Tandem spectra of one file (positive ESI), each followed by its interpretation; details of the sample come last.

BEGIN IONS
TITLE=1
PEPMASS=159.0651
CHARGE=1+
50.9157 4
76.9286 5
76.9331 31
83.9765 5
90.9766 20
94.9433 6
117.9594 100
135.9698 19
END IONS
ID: Reads as inorganic or metal-containing ion. Eluted at 5.9 min.

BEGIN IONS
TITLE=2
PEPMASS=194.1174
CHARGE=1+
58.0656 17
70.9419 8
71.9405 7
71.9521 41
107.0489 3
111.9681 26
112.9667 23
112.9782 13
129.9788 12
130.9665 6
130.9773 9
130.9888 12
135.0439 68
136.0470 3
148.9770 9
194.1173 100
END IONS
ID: Likely formula C11H16NO2 ([M]+, ion C11H16NO2+). Eluted at 5.9 min.

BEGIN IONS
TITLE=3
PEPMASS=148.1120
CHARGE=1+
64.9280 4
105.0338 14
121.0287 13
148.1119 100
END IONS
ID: The ion is C10H14N+. A better scan would help confirm this. Eluted at 5.8 min.

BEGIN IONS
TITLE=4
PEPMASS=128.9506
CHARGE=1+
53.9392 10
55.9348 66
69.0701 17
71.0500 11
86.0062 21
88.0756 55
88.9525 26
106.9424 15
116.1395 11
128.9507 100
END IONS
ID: Reads as iron adduct ion (FeC2H3NO2+). Eluted at 5.9 min.

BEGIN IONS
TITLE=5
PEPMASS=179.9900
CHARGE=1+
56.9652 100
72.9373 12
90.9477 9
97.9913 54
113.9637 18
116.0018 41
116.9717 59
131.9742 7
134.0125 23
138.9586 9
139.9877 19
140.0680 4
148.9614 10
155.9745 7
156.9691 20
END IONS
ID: Reads as inorganic or metal-containing ion. Eluted at 5.9 min.

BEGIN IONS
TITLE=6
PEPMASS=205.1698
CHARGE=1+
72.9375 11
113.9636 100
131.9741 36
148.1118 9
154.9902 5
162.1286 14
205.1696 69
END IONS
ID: Tentative composition C13H21N2+. The call may need more than this one scan. Some main peaks are unassigned, so the spectrum may be mixed. Eluted at 5.9 min.

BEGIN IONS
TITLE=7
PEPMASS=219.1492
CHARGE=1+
72.0810 5 C4H10N+
148.1121 28 C10H14N+ (C3H5NO lost)
160.1119 5 C11H14N+ (C2H5NO lost)
176.1433 11 C12H18N+ (HNCO lost)
208.0730 4
219.1497 100 precursor
END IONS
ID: Likely formula C13H18N2O ([M+H]+, ion C13H19N2O+). Eluted at 5.9 min.

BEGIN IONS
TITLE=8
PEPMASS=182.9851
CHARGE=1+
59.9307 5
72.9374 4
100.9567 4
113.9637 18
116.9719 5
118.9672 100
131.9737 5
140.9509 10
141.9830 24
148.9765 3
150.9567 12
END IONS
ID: Reads as inorganic or metal-containing ion. Eluted at 5.9 min.

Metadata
Mass spectrometer: Q Exactive
Study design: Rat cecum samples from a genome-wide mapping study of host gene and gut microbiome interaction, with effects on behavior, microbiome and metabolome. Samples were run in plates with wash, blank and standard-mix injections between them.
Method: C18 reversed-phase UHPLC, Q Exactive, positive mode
Run type: blank
Title: SEED - Rat Cecum
